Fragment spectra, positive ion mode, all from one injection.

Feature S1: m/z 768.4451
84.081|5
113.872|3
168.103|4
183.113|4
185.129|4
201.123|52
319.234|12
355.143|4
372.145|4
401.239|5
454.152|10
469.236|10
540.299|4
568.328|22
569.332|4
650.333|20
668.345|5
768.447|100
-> Low-mass fragments fit 168.103 C9H14NO2+, 84.081 C5H10N+. No confident formula. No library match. Observed at 650 s.

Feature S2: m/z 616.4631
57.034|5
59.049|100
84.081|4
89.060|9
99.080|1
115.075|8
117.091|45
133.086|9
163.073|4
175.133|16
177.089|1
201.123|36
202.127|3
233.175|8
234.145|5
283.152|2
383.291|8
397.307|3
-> Likely PPG (10), CC(O)COC(C)COC(C)COC(C)COC(C)COC(C)COC(C)COC(C)COC(C)COC(C)CO (C30H62O11, [M+NH4]+). Class: Organooxygen compounds. Observed at 658 s.
Ranked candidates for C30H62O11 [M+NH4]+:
PPG (10), CC(O)COC(C)COC(C)COC(C)COC(C)COC(C)COC(C)COC(C)COC(C)COC(C)CO 78%
CC(O)COC(C)COC(C)COC(C)COC(C)COCC(C)OCC(C)OCC(C)OCC(C)OCC(C)O 6%
something else 16%
Assigned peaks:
57.034 C3H5O+
59.049 C3H7O+
89.060 C4H9O2+ (piece *COC(C)CO)
115.075 C6H11O2+
117.091 C6H13O2+
133.086 C6H13O3+
175.133 C9H19O3+
233.175 C12H25O4+

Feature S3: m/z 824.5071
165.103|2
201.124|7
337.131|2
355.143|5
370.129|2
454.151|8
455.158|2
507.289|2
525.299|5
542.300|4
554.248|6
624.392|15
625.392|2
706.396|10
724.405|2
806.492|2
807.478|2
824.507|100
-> Low-mass fragments fit 165.103 C9H13N2O+. No confident formula. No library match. Observed at 654 s.

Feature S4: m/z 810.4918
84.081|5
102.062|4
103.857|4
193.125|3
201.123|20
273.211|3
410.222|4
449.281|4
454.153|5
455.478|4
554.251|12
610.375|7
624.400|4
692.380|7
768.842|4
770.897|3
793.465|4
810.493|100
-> Mass differences fit NH3 to 793.465. Low-mass fragments fit 84.081 C5H10N+. No confident formula. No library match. Observed at 653 s.

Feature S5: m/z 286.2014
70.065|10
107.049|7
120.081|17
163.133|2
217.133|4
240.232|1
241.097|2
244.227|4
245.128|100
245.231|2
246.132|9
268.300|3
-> Low-mass fragments fit 70.065 C4H8N+. No confident formula. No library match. Observed at 655 s.

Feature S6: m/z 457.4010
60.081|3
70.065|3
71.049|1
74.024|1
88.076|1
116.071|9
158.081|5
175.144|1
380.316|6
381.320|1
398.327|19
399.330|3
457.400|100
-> Mass differences fit C3H9N to 398.327. Low-mass fragments fit 158.081 C7H12NO3+, 116.071 C5H10NO2+, 71.049 C4H7O+, 70.065 C4H8N+, 60.081 C3H10N+. Candidate ion formulas, none certain: C26H53N2O4+ 0.32. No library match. Observed at 650 s.

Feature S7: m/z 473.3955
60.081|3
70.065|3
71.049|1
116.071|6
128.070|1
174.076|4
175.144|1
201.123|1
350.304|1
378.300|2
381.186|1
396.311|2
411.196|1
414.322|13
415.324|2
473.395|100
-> Mass differences fit C3H9N to 414.322. Low-mass fragments fit 174.076 C7H12NO4+, 116.071 C5H10NO2+, 70.065 C4H8N+, 60.081 C3H10N+. Candidate ion formulas, none certain: C26H53N2O5+ 0.42. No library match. Observed at 637 s.

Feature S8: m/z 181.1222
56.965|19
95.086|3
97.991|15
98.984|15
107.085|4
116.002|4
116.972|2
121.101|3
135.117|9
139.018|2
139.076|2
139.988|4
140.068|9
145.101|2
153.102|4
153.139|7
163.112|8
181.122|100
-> Best ion formula, uncertain: C11H17O2+. Observed at 659 s.

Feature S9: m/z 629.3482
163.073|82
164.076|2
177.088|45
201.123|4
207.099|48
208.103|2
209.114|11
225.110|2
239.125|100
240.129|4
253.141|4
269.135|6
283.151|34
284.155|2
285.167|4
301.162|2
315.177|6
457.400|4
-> No confident formula. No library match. Observed at 656 s.

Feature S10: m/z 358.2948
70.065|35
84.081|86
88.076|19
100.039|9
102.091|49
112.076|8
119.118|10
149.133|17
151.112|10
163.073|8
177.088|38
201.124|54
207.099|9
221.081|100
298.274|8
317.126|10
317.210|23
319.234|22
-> Best ion formula, uncertain: C20H40NO4+. Observed at 663 s.

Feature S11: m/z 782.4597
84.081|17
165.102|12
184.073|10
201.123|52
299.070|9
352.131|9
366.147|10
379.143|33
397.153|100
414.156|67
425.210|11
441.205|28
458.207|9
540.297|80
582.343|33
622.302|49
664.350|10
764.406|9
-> Low-mass fragments fit 165.102 C9H13N2O+, 84.081 C5H10N+. No confident formula. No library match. Observed at 660 s.

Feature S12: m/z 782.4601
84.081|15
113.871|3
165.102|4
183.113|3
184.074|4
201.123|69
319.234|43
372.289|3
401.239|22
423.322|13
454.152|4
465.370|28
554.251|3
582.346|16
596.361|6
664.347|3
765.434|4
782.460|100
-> Low-mass fragments fit 165.102 C9H13N2O+, 84.081 C5H10N+. No confident formula. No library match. Observed at 636 s.

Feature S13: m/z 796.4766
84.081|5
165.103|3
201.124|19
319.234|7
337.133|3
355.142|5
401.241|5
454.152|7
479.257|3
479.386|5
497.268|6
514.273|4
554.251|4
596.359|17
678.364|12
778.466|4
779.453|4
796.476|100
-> Mass differences fit H2O to 778.466. Low-mass fragments fit 165.103 C9H13N2O+, 84.081 C5H10N+. No confident formula. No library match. Observed at 645 s.

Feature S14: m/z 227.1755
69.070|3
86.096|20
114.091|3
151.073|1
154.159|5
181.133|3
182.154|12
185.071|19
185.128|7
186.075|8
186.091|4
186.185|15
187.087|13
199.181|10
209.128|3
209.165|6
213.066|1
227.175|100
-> Likely formula C12H22N2O2 ([M+H]+, ion C12H23N2O2+). Class: Carboxylic acids and derivatives. Observed at 648 s.
Ranked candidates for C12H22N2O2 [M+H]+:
Cyclo(L-leucyl-leucyl), CC(C)CC1NC(=O)C(CC(C)C)NC1=O 14%
cyclo(L-isoleucyl-isoleucyl), CCC(C)C1NC(=O)C(C(C)CC)NC1=O 6%
Cyclo-(Leu-Ile), CCC(C)C1N=C(O)C(CC(C)C)N=C1O 6%
3,3,6,6-tetraethylpiperazine-2,5-dione, CCC1(CC)NC(=O)C(CC)(CC)NC1=O 3%
something else 71%
Assigned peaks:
69.070 C5H9+
86.096 C5H12N+
114.091 C6H12NO+
154.159 C10H20N+ (loss of C2H3NO2)
181.133 C10H17N2O+ (loss of C2H6O)
182.154 C11H20NO+ (loss of CH3NO)
185.128 C9H17N2O2+ (loss of C3H6)
199.181 C11H23N2O+ (loss of CO)
209.165 C12H21N2O+ (loss of H2O)
227.175 precursor

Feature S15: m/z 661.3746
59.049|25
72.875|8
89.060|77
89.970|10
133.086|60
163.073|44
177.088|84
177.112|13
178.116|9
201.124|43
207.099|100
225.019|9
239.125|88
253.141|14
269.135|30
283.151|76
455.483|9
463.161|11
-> Low-mass fragments fit 133.086 C6H13O3+, 89.060 C4H9O2+, 59.049 C3H7O+. No confident formula. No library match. Observed at 657 s.

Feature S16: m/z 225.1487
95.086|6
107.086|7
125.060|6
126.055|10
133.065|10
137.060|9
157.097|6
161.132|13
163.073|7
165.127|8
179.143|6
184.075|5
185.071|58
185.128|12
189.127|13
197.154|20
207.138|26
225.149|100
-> Likely formula C13H20O3 ([M+H]+, ion C13H21O3+). Observed at 640 s.
Assigned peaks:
95.086 C7H11+
107.086 C8H11+
125.060 C7H9O2+
137.060 C8H9O2+ (loss of C5H12O)
161.132 C12H17+ (loss of CH2O2 + H2O)
165.127 C11H17O+ (loss of C2H4O2)
179.143 C12H19O+ (loss of CH2O2)
189.127 C13H17O+ (loss of 2 H2O)
197.154 C12H21O2+ (loss of CO)
207.138 C13H19O2+ (loss of H2O)
225.149 precursor

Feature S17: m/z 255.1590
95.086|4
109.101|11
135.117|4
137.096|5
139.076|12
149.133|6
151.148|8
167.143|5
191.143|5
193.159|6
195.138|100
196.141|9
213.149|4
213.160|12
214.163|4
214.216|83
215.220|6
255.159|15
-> Likely formula C14H22O4 ([M+H]+, ion C14H23O4+). A better scan would help confirm this. Observed at 659 s.
Assigned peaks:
95.086 C7H11+
109.101 C8H13+
137.096 C9H13O+
139.076 C8H11O2+
149.133 C11H17+
151.148 C11H19+
167.143 C11H19O+ (loss of C3H4O3)
191.143 C13H19O+ (loss of CH2O2 + H2O)
193.159 C13H21O+ (loss of CH2O3)
195.138 C12H19O2+ (loss of C2H4O2)
255.159 precursor

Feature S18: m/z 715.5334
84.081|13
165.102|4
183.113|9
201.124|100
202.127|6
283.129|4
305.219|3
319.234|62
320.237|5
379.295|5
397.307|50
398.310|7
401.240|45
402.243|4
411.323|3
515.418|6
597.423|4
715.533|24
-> Tentatively CCCCCCCCCCCCC(=O)N(O)CCCCCNC(=O)CCC(=O)N(O)CCCCCNC(=O)CCC(=O)N(O)CCCCCN or a related isomer (C36H70N6O8, [M+H]+). Class: Fatty Acyls. Observed at 651 s.
Ranked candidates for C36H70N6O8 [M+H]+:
CCCCCCCCCCCCC(=O)N(O)CCCCCNC(=O)CCC(=O)N(O)CCCCCNC(=O)CCC(=O)N(O)CCCCCN 31%
CC(C)CCCCCCCCCC(=O)N(O)CCCCCNC(=O)CCC(=O)N(O)CCCCCNC(=O)CCC(=O)N(O)CCCCCN 29%
something else 40%
Assigned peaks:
84.081 C5H10N+
183.113 C9H15N2O2+
201.124 C9H17N2O3+
319.234 C14H31N4O4+
379.295 C22H39N2O3+
397.307 C22H41N2O4+
401.240 C18H33N4O6+
715.533 precursor

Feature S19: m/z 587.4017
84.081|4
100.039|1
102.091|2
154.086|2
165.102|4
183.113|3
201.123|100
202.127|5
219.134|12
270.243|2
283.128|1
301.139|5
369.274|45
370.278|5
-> Tentatively CC(C)CCCCCCCC(=O)N(O)CCCCCNC(=O)CCC(=O)N(O)CCCCCNC(=O)CCC(=O)O or a related isomer (C29H54N4O8, [M+H]+). Class: Fatty Acyls. Observed at 653 s.
Assigned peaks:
165.102 C9H13N2O+
201.123 C9H17N2O3+
219.134 C9H19N2O4+
301.139 C13H21N2O6+
369.274 C20H37N2O4+

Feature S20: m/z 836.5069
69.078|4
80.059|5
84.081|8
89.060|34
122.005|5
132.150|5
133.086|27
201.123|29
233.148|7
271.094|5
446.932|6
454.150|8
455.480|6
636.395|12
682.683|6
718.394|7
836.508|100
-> Low-mass fragments fit 133.086 C6H13O3+, 132.150 C6H18N3+, 89.060 C4H9O2+, 84.081 C5H10N+. No confident formula. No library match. Observed at 635 s.

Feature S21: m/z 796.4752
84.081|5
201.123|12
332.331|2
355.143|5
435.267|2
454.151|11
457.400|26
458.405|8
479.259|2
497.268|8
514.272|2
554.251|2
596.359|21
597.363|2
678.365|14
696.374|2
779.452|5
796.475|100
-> Low-mass fragments fit 84.081 C5H10N+. No confident formula. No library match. Observed at 666 s.

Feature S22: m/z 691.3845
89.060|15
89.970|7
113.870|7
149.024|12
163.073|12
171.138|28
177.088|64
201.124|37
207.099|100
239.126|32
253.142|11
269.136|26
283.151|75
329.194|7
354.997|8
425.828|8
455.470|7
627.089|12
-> Low-mass fragments fit 171.138 C10H19O2+, 89.060 C4H9O2+. No confident formula. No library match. Observed at 664 s.

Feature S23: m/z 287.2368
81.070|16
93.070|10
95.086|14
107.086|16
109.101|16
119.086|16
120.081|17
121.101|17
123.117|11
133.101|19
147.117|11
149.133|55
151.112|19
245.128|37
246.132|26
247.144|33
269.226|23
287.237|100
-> Mass differences fit H2O to 269.226. Low-mass fragments fit 151.112 C10H15O+, 149.133 C11H17+, 147.117 C11H15+, 133.101 C10H13+, 123.117 C9H15+, 121.101 C9H13+, 119.086 C9H11+, 109.101 C8H13+, 107.086 C8H11+, 95.086 C7H11+, 93.070 C7H9+, 81.070 C6H9+. No confident formula. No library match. Observed at 664 s.

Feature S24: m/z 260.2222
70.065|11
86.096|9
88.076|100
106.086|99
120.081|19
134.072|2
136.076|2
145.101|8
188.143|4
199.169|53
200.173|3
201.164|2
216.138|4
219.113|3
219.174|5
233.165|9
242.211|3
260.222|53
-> Likely N,N-bis(2-hydroxyethyl)decanamide, CCCCCCCCCC(=O)N(CCO)CCO (C14H29NO3, [M+H]+). Class: Fatty Acyls. Observed at 642 s.
Ranked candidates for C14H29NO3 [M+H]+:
N,N-bis(2-hydroxyethyl)decanamide, CCCCCCCCCC(=O)N(CCO)CCO 75%
something else 25%
Assigned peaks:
70.065 C4H8N+
86.096 C5H12N+
88.076 C4H10NO+
106.086 C4H12NO2+ (piece *N(CCO)CCO)
120.081 C8H10N+
199.169 C12H23O2+ (loss of C2H7NO)
260.222 precursor

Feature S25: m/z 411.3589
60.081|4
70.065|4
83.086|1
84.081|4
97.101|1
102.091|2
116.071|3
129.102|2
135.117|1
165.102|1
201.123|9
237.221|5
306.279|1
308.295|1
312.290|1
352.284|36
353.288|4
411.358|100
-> Best ion formula, uncertain: C24H47N2O3+. Observed at 640 s.
Assigned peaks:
60.081 C3H10N+
70.065 C4H8N+
84.081 C5H10N+
102.091 C5H12NO+
116.071 C5H10NO2+
129.102 C6H13N2O+
201.123 C9H17N2O3+
237.221 C16H29O+
352.284 C21H38NO3+ (loss of C3H9N)
411.358 precursor

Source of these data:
Organism or sample type: Micromonospora chokoriensis
MS platform: Q Exactive
This injection: extract: Bligh and Dyer extraction, lower layer, methanol reconstituted; medium: A1 agar; method: Q Exactive
Title: Micromonospora DesFerrioxamines
